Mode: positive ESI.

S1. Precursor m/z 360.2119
mz 86.096 abund 53 C5H12N+, mz 102.054 abund 15 C4H8NO2+, mz 116.070 abund 17 C5H10NO2+, mz 120.080 abund 19 C8H10N+, mz 127.085 abund 10, mz 129.103 abund 13 C6H13N2O+, mz 132.103 abund 21 C6H14NO2+, mz 141.102 abund 10 C7H13N2O+, mz 169.097 abund 12 C8H13N2O2+ (loss of C8H17NO4), mz 171.111 abund 10 C8H15N2O2+ (loss of C8H15NO4), mz 189.124 abund 14 C8H17N2O3+ (loss of C8H13NO3), mz 197.130 abund 10 C10H17N2O2+ (loss of C6H13NO4), mz 201.122 abund 38 C9H17N2O3+ (loss of C7H13NO3), mz 202.127 abund 10, mz 215.136 abund 11, mz 229.117 abund 100 C10H17N2O4+ (loss of C6H13NO2), mz 230.120 abund 13, mz 231.170 abund 15 C11H23N2O3+ (loss of C5H7NO3), mz 243.133 abund 48 C11H19N2O4+ (loss of C5H11NO2), mz 244.139 abund 14, mz 245.124 abund 12, mz 255.142 abund 14, mz 261.142 abund 21 C11H21N2O5+ (loss of C5H9NO), mz 272.171 abund 18, mz 326.713 abund 47, mz 327.211 abund 18, mz 340.205 abund 14, mz 360.210 abund 78 C16H30N3O6+ (precursor)
Interpretation: C16H30N3O6+; most likely C16H29N3O6 as [M+H]+. No structure assigned. Retention 2.4 min.

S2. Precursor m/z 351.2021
mz 86.097 abund 16 C5H12N+, mz 102.056 abund 2, mz 116.070 abund 6 C5H10NO2+, mz 120.012 abund 2, mz 120.082 abund 2, mz 123.055 abund 97 C6H7N2O+, mz 124.057 abund 7, mz 129.103 abund 4 C6H13N2O+, mz 131.082 abund 2, mz 132.099 abund 2, mz 136.075 abund 13 C8H10NO+, mz 173.128 abund 2, mz 189.127 abund 2, mz 193.098 abund 3, mz 207.110 abund 2, mz 208.146 abund 11, mz 209.144 abund 3, mz 215.101 abund 2, mz 221.094 abund 5, mz 229.152 abund 4 C11H21N2O3+ (loss of C6H6N2O), mz 235.114 abund 5, mz 236.138 abund 100 C12H18N3O2+ (loss of C5H9NO2), mz 237.141 abund 17, mz 245.100 abund 2, mz 270.116 abund 2, mz 333.098 abund 3, mz 349.157 abund 4, mz 351.201 abund 92 C17H27N4O4+ (precursor)
Interpretation: Ion formula probably C17H27N4O4+. Retention 2.4 min.

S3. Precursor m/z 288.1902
mz 86.098 abund 51, mz 120.079 abund 16 C8H10N+ (loss of C5H16N2O4), mz 124.044 abund 9, mz 129.102 abund 94 C6H13N2O+ (loss of C7H13NO3), mz 132.100 abund 22, mz 133.106 abund 9, mz 139.088 abund 6, mz 143.119 abund 22 C7H15N2O+ (loss of C6H11NO3), mz 147.112 abund 6 C6H15N2O2+ (loss of C7H11NO2), mz 157.096 abund 100 C7H13N2O2+ (loss of C6H13NO2), mz 158.017 abund 6, mz 158.099 abund 6, mz 166.062 abund 7, mz 171.114 abund 18 C8H15N2O2+ (loss of C5H11NO2), mz 175.117 abund 6, mz 189.123 abund 18 C8H17N2O3+ (loss of C5H9NO), mz 193.106 abund 7, mz 214.102 abund 10, mz 219.116 abund 6, mz 225.126 abund 12, mz 244.163 abund 6 C11H22N3O3+ (loss of C2H4O), mz 267.015 abund 7, mz 270.178 abund 16, mz 271.124 abund 8, mz 277.142 abund 9, mz 281.155 abund 7, mz 282.114 abund 6, mz 288.190 abund 33 C13H26N3O4+ (precursor)
Interpretation: C13H26N3O4+; most likely C13H25N3O4 as [M+H]+. No structure assigned. This scan alone may not settle the call. Retention 2.3 min.
Chance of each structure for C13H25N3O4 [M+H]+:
Gly-Ile-Val, CCC(C)C(NC(=O)CN)C(=O)NC(C(=O)O)C(C)C, p=0.12
Val-Gly-Ile, CCC(C)C(NC(=O)CNC(=O)C(N)C(C)C)C(=O)O, p=0.07
Gly-Val-Ile, CCC(C)C(NC(=O)C(NC(=O)CN)C(C)C)C(=O)O, p=0.04
Ile-Gly-Val, CCC(C)C(N)C(=O)NCC(=O)NC(C(=O)O)C(C)C, p=0.03
Val-Gly-Leu, CC(C)CC(NC(=O)CNC(=O)C(N)C(C)C)C(=O)O, p=0.03
not listed, p=0.71

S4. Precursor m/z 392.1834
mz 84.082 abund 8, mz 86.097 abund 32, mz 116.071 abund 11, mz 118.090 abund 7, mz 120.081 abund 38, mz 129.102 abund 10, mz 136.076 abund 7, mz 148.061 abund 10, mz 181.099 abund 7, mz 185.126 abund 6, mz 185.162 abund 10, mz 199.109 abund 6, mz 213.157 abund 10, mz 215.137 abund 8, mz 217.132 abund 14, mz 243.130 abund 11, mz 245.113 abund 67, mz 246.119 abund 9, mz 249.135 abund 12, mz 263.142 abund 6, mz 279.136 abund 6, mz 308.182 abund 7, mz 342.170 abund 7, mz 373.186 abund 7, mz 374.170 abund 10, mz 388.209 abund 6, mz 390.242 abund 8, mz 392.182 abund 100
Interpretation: Fragments with one fitting formula: 120.081 C8H10N+, 116.071 C5H10NO2+, 86.097 C5H12N+. Possible markers: 120.081 (phenylalanine immonium), 86.097 (leucine or isoleucine immonium). Tentative formulas, best first: C16H30N3O6S+, score 0.20. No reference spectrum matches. Retention 2.3 min.

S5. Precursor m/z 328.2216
mz 84.043 abund 5 C4H6NO+, mz 84.081 abund 7 C5H10N+, mz 86.097 abund 27 C5H12N+, mz 114.091 abund 9 C6H12NO+, mz 116.070 abund 61 C5H10NO2+, mz 120.082 abund 53, mz 129.101 abund 8 C6H13N2O+ (loss of C10H17NO3), mz 131.081 abund 4 C5H11N2O2+ (loss of C11H19NO2), mz 136.075 abund 6 C8H10NO+ (loss of C8H20N2O3), mz 182.081 abund 7 C9H12NO3+ (loss of C7H18N2O), mz 183.149 abund 7 C10H19N2O+ (loss of C6H11NO3), mz 185.163 abund 24 C10H21N2O+ (loss of C6H9NO3), mz 186.173 abund 4, mz 191.114 abund 6, mz 196.133 abund 10 C11H18NO2+ (loss of C5H12N2O2), mz 211.143 abund 8 C11H19N2O2+ (loss of C5H11NO2), mz 212.099 abund 4, mz 213.159 abund 41 C11H21N2O2+ (loss of C5H9NO2), mz 214.162 abund 5, mz 215.139 abund 36 C10H19N2O3+ (loss of C6H11NO), mz 216.142 abund 7, mz 229.155 abund 7 C11H21N2O3+ (loss of C5H9NO), mz 276.177 abund 5, mz 278.701 abund 5, mz 280.167 abund 4, mz 326.166 abund 19, mz 326.206 abund 5, mz 328.223 abund 100 C16H30N3O4+ (precursor)
Interpretation: Tentatively Ile-Val-Pro, CCC(C)C(N)C(=O)NC(C(=O)N1CCCC1C(=O)O)C(C)C or a related isomer (C16H29N3O4, [M+H]+). Retention 2.2 min.
Chance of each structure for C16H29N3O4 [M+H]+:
Leu-Val-Pro, CC(C)CC(N)C(=O)NC(C(=O)N1CCCC1C(=O)O)C(C)C, p=0.06
Ile-Val-Pro, CCC(C)C(N)C(=O)NC(C(=O)N1CCCC1C(=O)O)C(C)C, p=0.06
not listed, p=0.88

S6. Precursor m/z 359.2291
mz 84.046 abund 16, mz 86.097 abund 71 C5H12N+, mz 87.102 abund 17, mz 116.072 abund 21, mz 120.080 abund 59 C8H10N+, mz 129.066 abund 16 C5H9N2O2+, mz 132.103 abund 11 C6H14NO2+, mz 143.117 abund 20 C7H15N2O+, mz 158.093 abund 17 C6H12N3O2+, mz 159.089 abund 14, mz 171.111 abund 12, mz 175.117 abund 20, mz 197.126 abund 13 C10H17N2O2+ (loss of C6H14N2O3), mz 200.142 abund 17 C14H18N+ (loss of C2H13N3O5), mz 201.123 abund 35 C9H17N2O3+ (loss of C7H14N2O2), mz 215.112 abund 19 C8H15N4O3+ (loss of C8H16O2), mz 215.134 abund 15, mz 217.140 abund 14, mz 221.127 abund 100, mz 228.131 abund 36, mz 229.119 abund 66 C10H17N2O4+ (loss of C6H14N2O), mz 232.138 abund 11, mz 242.152 abund 40, mz 243.135 abund 32, mz 247.111 abund 11, mz 249.122 abund 37 C13H17N2O3+ (loss of C3H14N2O2), mz 345.221 abund 16, mz 359.228 abund 42 C16H31N4O5+ (precursor)
Interpretation: C16H31N4O5+; most likely C16H30N4O5 as [M+H]+. No structure assigned. This scan alone may not settle the call. Retention 2.3 min.

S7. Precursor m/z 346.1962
mz 84.045 abund 27 C4H6NO+, mz 84.082 abund 23 C5H10N+, mz 86.097 abund 63 C5H12N+, mz 88.040 abund 24 C3H6NO2+, mz 104.053 abund 21, mz 116.070 abund 20 C5H10NO2+, mz 120.081 abund 48 C8H10N+, mz 129.102 abund 44 C6H13N2O+, mz 130.065 abund 41 C9H8N+, mz 130.088 abund 25, mz 144.073 abund 19, mz 147.111 abund 24, mz 159.091 abund 21 C10H11N2+ (loss of C5H17NO6), mz 166.089 abund 20, mz 175.118 abund 34, mz 187.107 abund 56 C8H15N2O3+ (loss of C7H13NO3), mz 187.144 abund 30 C9H19N2O2+ (loss of C6H9NO4), mz 201.121 abund 100, mz 203.121 abund 38, mz 215.103 abund 77 C9H15N2O4+ (loss of C6H13NO2), mz 219.121 abund 22 C10H19O5+ (loss of C5H9N3O), mz 226.154 abund 20 C11H20N3O2+ (loss of C4H8O4), mz 229.115 abund 54, mz 231.112 abund 26 C13H15N2O2+ (loss of C2H13NO4), mz 247.128 abund 40 C10H19N2O5+ (loss of C5H9NO), mz 249.122 abund 22 C13H17N2O3+ (loss of C2H11NO3), mz 308.043 abund 20, mz 346.195 abund 94 C15H28N3O6+ (precursor)
Interpretation: Ion formula probably C15H28N3O6+. Retention 2.3 min.
Chance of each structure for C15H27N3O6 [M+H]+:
Leu-Asp-Val, CC(C)CC(N)C(=O)NC(CC(=O)O)C(=O)NC(C(=O)O)C(C)C, p=0.20
Val-Asp-Ile, CCC(C)C(NC(=O)C(CC(=O)O)NC(=O)C(N)C(C)C)C(=O)O, p=0.05
Ile-Asp-Val, CCC(C)C(N)C(=O)NC(CC(=O)O)C(=O)NC(C(=O)O)C(C)C, p=0.04
Asp-Leu-Val, CC(C)CC(NC(=O)C(N)CC(=O)O)C(=O)NC(C(=O)O)C(C)C, p=0.03
not listed, p=0.68

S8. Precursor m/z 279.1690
mz 84.045 abund 7 C4H6NO+ (loss of C11H17NO2), mz 86.099 abund 16, mz 95.088 abund 6, mz 120.080 abund 100 C8H10N+ (loss of C7H13NO3), mz 121.077 abund 6 C7H9N2+ (loss of C8H14O3), mz 129.103 abund 13 C6H13N2O+ (loss of C9H10O2), mz 130.111 abund 6, mz 132.098 abund 5, mz 138.983 abund 7, mz 146.059 abund 7 C9H8NO+ (loss of C6H15NO2), mz 147.161 abund 5, mz 149.019 abund 7, mz 156.039 abund 6, mz 159.097 abund 5, mz 172.090 abund 5, mz 175.117 abund 9, mz 178.138 abund 5, mz 202.073 abund 5, mz 216.067 abund 5, mz 222.097 abund 5, mz 224.141 abund 6, mz 226.149 abund 7, mz 243.136 abund 7, mz 253.094 abund 6, mz 257.266 abund 8, mz 257.810 abund 5, mz 272.158 abund 7, mz 279.169 abund 43 C15H23N2O3+ (precursor)
Interpretation: C15H23N2O3+; most likely C15H22N2O3 as [M+H]+. No structure assigned. Likely class: Carboxylic acids and derivatives. Retention 2.5 min.

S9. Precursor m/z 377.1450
mz 84.045 abund 5 C4H6NO+, mz 86.097 abund 17 C5H12N+, mz 110.075 abund 3, mz 120.079 abund 7 C8H10N+, mz 129.103 abund 6 C6H13N2O+, mz 136.076 abund 4 C8H10NO+, mz 172.085 abund 9 C10H10N3+, mz 185.126 abund 3, mz 198.067 abund 3, mz 198.105 abund 3, mz 199.179 abund 7, mz 201.120 abund 4, mz 216.076 abund 3 C11H10N3O2+ (loss of C6H11NO4), mz 227.176 abund 3, mz 243.085 abund 46, mz 244.090 abund 7, mz 245.097 abund 3, mz 247.130 abund 3, mz 250.120 abund 4, mz 262.116 abund 4, mz 264.141 abund 3, mz 266.141 abund 3, mz 313.123 abund 3, mz 318.148 abund 3, mz 369.196 abund 3, mz 373.198 abund 3, mz 375.194 abund 4, mz 377.145 abund 100 C17H21N4O6+ (precursor)
Interpretation: [M+H]+ of C17H20N4O6, probably Riboflavin, Cc1cc2nc3c(=O)[nH]c(=O)nc-3n(CC(O)C(O)C(O)CO)c2cc1C. Retention 2.4 min.
Chance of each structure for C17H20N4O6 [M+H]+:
Riboflavin, Cc1cc2nc3c(=O)[nH]c(=O)nc-3n(CC(O)C(O)C(O)CO)c2cc1C, p=0.78
Cc1ccc2c(nc3c(=O)[nH]c(=O)nc-3n2CC(O)C(O)C(O)CO)c1C, p=0.08
Cc1cc2nc3[nH]c(=O)n(CC(O)C(O)C(O)CO)c(=O)c3nc2cc1C, p=0.06
Cc1ccc2nc3c(=O)[nH]c(=O)nc-3n(CC(O)C(O)C(O)CO)c2c1C, p=0.03
not listed, p=0.05

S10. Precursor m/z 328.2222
mz 84.082 abund 1, mz 86.096 abund 14 C5H12N+, mz 116.071 abund 12 C5H10NO2+, mz 119.049 abund 2 C8H7O+, mz 120.081 abund 2 C8H10N+, mz 129.102 abund 3 C6H13N2O+ (loss of C10H17NO3), mz 136.075 abund 11 C8H10NO+ (loss of C8H20N2O3), mz 167.155 abund 2 C10H19N2+ (loss of C6H11NO4), mz 175.120 abund 1, mz 183.148 abund 3 C10H19N2O+ (loss of C6H11NO3), mz 185.165 abund 1, mz 193.098 abund 1, mz 196.132 abund 2 C11H18NO2+ (loss of C5H12N2O2), mz 197.128 abund 1, mz 201.123 abund 3 C9H17N2O3+ (loss of C7H13NO), mz 211.143 abund 11 C11H19N2O2+ (loss of C5H11NO2), mz 213.125 abund 2, mz 213.159 abund 24 C11H21N2O2+ (loss of C5H9NO2), mz 214.159 abund 3, mz 215.139 abund 35 C10H19N2O3+ (loss of C6H11NO), mz 216.142 abund 5, mz 229.152 abund 11 C11H21N2O3+ (loss of C5H9NO), mz 230.158 abund 2, mz 311.199 abund 2, mz 326.171 abund 2, mz 326.206 abund 2, mz 326.664 abund 1, mz 328.222 abund 100 C16H30N3O4+ (precursor)
Interpretation: Tentatively Ile-Pro-Val, CCC(C)C(N)C(=O)N1CCCC1C(=O)NC(C(=O)O)C(C)C or a related isomer (C16H29N3O4, [M+H]+). Retention 2.4 min.
Chance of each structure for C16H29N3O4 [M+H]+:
Ile-Pro-Val, CCC(C)C(N)C(=O)N1CCCC1C(=O)NC(C(=O)O)C(C)C, p=0.14
Leu-Pro-Val, CC(C)CC(N)C(=O)N1CCCC1C(=O)NC(C(=O)O)C(C)C, p=0.06
Leu-Val-Pro, CC(C)CC(N)C(=O)NC(C(=O)N1CCCC1C(=O)O)C(C)C, p=0.03
not listed, p=0.77

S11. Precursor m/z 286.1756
mz 84.047 abund 8, mz 86.098 abund 52 C5H12N+, mz 87.057 abund 7, mz 90.052 abund 6, mz 102.054 abund 12 C4H8NO2+ (loss of C9H16N2O2), mz 112.074 abund 7, mz 116.070 abund 100 C5H10NO2+ (loss of C8H14N2O2), mz 117.076 abund 14, mz 118.084 abund 14, mz 120.083 abund 10, mz 129.102 abund 40 C6H13N2O+ (loss of C7H11NO3), mz 132.102 abund 18 C6H14NO2+ (loss of C7H10N2O2), mz 136.077 abund 13 C8H10NO+ (loss of C5H14N2O3), mz 143.118 abund 80 C7H15N2O+ (loss of C6H9NO3), mz 144.124 abund 11, mz 147.112 abund 9 C6H15N2O2+ (loss of C7H9NO2), mz 156.079 abund 9 C11H10N+ (loss of C2H14N2O4), mz 157.096 abund 34 C7H13N2O2+ (loss of C6H11NO2), mz 157.129 abund 6, mz 169.135 abund 6, mz 171.112 abund 64 C8H15N2O2+ (loss of C5H9NO2), mz 187.140 abund 7, mz 201.116 abund 7, mz 213.104 abund 5, mz 229.157 abund 7, mz 264.185 abund 8, mz 272.173 abund 11, mz 286.176 abund 26 C13H24N3O4+ (precursor)
Interpretation: C13H24N3O4+; most likely C13H23N3O4 as [M+H]+. No structure assigned. Retention 2.2 min.
Chance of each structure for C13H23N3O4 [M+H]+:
Gly-Leu-Pro, CC(C)CC(NC(=O)CN)C(=O)N1CCCC1C(=O)O, p=0.14
CC(C)CC(N)C(=O)NCC(=O)N1CCCC1C(=O)O, p=0.12
Gly-Ile-Pro, CCC(C)C(NC(=O)CN)C(=O)N1CCCC1C(=O)O, p=0.10
Ile-Gly-Pro, CCC(C)C(N)C(=O)NCC(=O)N1CCCC1C(=O)O, p=0.08
Ala-Val-Pro, CC(N)C(=O)NC(C(=O)N1CCCC1C(=O)O)C(C)C, p=0.07
not listed, p=0.49

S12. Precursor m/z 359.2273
mz 84.044 abund 7 C4H6NO+, mz 86.097 abund 54 C5H12N+, mz 102.054 abund 8 C4H8NO2+, mz 116.069 abund 30, mz 120.081 abund 29 C8H10N+, mz 121.082 abund 6, mz 136.074 abund 14 C8H10NO+, mz 143.115 abund 7, mz 159.093 abund 10, mz 183.113 abund 16 C9H15N2O2+ (loss of C7H16N2O3), mz 189.125 abund 7, mz 197.132 abund 7, mz 201.122 abund 13 C9H17N2O3+ (loss of C7H14N2O2), mz 215.136 abund 27, mz 221.127 abund 28, mz 228.132 abund 12 C10H18N3O3+ (loss of C6H13NO2), mz 229.117 abund 44 C10H17N2O4+ (loss of C6H14N2O), mz 229.148 abund 13, mz 230.121 abund 7, mz 242.150 abund 10 C11H20N3O3+ (loss of C5H11NO2), mz 243.133 abund 100 C11H19N2O4+ (loss of C5H12N2O), mz 244.138 abund 9, mz 245.129 abund 7 C14H17N2O2+ (loss of C2H14N2O3), mz 247.102 abund 6 C8H15N4O5+ (loss of C8H16), mz 247.128 abund 17 C10H19N2O5+ (loss of C6H12N2), mz 249.124 abund 9 C13H17N2O3+ (loss of C3H14N2O2), mz 357.221 abund 6, mz 359.227 abund 18 C16H31N4O5+ (precursor)
Interpretation: Ion formula probably C16H31N4O5+. Retention 2.4 min.

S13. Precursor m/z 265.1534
mz 84.043 abund 2 C4H6NO+ (loss of C10H15NO2), mz 86.097 abund 11 C5H12N+ (loss of C9H9NO3), mz 100.076 abund 5 C5H10NO+ (loss of C9H11NO2), mz 110.077 abund 2, mz 111.077 abund 2, mz 116.072 abund 8, mz 117.075 abund 2, mz 118.084 abund 6, mz 120.080 abund 39 C8H10N+ (loss of C6H11NO3), mz 121.079 abund 5, mz 122.071 abund 2, mz 129.104 abund 8, mz 143.118 abund 10 C7H15N2O+ (loss of C7H6O2), mz 166.083 abund 22, mz 167.087 abund 3, mz 169.131 abund 3 C9H17N2O+ (loss of C5H4O2), mz 171.109 abund 3, mz 178.091 abund 4, mz 183.151 abund 3, mz 205.076 abund 2, mz 219.142 abund 3, mz 230.121 abund 2, mz 246.086 abund 2, mz 248.127 abund 8 C14H18NO3+ (loss of NH3), mz 256.146 abund 2, mz 257.824 abund 2, mz 260.199 abund 3, mz 265.154 abund 100 C14H21N2O3+ (precursor)
Interpretation: C14H21N2O3+; most likely C14H20N2O3 as [M+H]+. No structure assigned. Retention 2.2 min.
Chance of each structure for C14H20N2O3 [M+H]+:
2-(5-aminopentanoylamino)-3-phenylpropanoic acid, NCCCCC(=O)NC(Cc1ccccc1)C(=O)O, p=0.38
2-(4-aminopentanoylamino)-3-phenylpropanoic acid, CC(N)CCC(=O)NC(Cc1ccccc1)C(=O)O, p=0.07
not listed, p=0.55

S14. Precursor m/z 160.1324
mz 77.006 abund 4, mz 86.097 abund 40 C5H12N+ (loss of C3H6O2), mz 98.972 abund 4, mz 99.080 abund 3 C6H11O+ (loss of C2H7NO), mz 114.092 abund 3 C6H12NO+ (loss of C2H6O), mz 114.127 abund 12 C7H16N+ (loss of CH2O2), mz 117.933 abund 1, mz 128.949 abund 3, mz 130.047 abund 3, mz 134.060 abund 4, mz 140.036 abund 5, mz 142.085 abund 4, mz 160.133 abund 100 C8H18NO2+ (precursor)
Interpretation: Ion formula probably C8H18NO2+. Retention 2.3 min.

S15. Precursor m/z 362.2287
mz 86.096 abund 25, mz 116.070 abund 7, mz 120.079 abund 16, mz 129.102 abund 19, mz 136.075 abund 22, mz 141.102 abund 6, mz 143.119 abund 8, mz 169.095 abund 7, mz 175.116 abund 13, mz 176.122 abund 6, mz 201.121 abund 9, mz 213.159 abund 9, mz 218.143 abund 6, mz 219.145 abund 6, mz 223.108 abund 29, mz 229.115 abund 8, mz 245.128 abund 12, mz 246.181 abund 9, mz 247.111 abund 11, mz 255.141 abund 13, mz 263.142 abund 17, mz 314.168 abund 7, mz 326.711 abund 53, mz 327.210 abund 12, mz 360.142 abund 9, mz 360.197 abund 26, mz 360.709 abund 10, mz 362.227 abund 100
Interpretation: Fragments with one fitting formula: 116.070 C5H10NO2+, 86.096 C5H12N+. Possible markers: 86.096 (leucine or isoleucine immonium). No confident formula. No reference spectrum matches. Retention 2.4 min.

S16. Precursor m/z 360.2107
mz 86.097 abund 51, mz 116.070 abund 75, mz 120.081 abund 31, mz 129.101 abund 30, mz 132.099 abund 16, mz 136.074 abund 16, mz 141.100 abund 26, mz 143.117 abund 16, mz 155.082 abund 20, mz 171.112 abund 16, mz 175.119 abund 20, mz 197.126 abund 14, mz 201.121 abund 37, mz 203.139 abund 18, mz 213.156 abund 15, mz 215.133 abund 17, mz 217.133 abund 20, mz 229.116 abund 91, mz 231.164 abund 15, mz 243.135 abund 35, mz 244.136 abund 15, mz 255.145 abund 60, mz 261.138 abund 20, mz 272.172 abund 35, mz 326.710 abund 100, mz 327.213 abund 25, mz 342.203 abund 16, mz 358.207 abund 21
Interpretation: Fragments with one fitting formula: 120.081 C8H10N+, 116.070 C5H10NO2+, 86.097 C5H12N+. Possible markers: 120.081 (phenylalanine immonium), 86.097 (leucine or isoleucine immonium). No confident formula. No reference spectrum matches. Retention 2.4 min.

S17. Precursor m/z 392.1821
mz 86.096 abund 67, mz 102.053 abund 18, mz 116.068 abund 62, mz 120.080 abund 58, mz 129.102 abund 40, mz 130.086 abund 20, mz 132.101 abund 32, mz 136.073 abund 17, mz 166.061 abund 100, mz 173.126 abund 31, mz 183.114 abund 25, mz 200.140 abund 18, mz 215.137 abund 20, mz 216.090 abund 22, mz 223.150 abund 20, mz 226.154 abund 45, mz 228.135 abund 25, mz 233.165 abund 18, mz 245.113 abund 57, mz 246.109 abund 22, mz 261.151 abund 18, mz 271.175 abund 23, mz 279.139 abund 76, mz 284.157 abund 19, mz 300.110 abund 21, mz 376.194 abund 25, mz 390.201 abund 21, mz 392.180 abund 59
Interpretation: Fragments with one fitting formula: 102.053 C4H8NO2+, 86.096 C5H12N+. Possible markers: 86.096 (leucine or isoleucine immonium). No confident formula. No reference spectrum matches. Retention 2.4 min.

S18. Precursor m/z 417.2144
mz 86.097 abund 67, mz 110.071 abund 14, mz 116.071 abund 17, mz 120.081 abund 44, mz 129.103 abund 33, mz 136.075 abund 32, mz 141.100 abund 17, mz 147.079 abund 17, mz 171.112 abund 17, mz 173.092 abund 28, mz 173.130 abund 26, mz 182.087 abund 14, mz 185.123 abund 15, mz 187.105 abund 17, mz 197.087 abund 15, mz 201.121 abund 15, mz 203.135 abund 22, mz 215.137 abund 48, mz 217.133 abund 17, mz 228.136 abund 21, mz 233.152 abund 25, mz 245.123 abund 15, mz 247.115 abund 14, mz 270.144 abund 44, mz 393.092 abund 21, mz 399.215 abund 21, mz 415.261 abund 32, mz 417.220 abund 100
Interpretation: Fragments with one fitting formula: 129.103 C6H13N2O+, 120.081 C8H10N+, 116.071 C5H10NO2+, 86.097 C5H12N+. Possible markers: 120.081 (phenylalanine immonium), 86.097 (leucine or isoleucine immonium). No confident formula. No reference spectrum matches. Retention 2.4 min.

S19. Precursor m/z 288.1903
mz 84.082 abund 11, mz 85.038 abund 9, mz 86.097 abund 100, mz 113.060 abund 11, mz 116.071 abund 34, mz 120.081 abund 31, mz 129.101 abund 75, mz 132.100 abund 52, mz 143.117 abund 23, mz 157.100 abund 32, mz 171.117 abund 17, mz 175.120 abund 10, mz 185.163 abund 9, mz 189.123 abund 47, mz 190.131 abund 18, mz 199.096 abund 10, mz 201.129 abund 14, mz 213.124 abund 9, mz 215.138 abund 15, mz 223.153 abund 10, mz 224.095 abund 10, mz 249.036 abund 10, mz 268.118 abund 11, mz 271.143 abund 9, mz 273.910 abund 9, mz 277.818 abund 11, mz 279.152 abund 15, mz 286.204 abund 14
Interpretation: Fragments with one fitting formula: 116.071 C5H10NO2+, 86.097 C5H12N+, 85.038 C3H5N2O+, 84.082 C5H10N+. Possible markers: 86.097 (leucine or isoleucine immonium). Tentative formulas, best first: C13H26N3O4+, score 0.28. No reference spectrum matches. Retention 2.3 min.

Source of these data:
Source: Mus musculus
Mass spectrometer: maXis
Study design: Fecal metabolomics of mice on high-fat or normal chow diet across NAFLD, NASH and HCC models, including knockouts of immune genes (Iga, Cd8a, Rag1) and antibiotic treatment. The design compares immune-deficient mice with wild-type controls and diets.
Treatment: high-fat diet
Genotype: wild type
Time: 6 months
Health: NASH, obesity
Antibiotics: none
Strain: C57Bl/6
Method: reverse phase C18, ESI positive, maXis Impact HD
Extract: ethanol-water (9:1)
Material: feces
Title: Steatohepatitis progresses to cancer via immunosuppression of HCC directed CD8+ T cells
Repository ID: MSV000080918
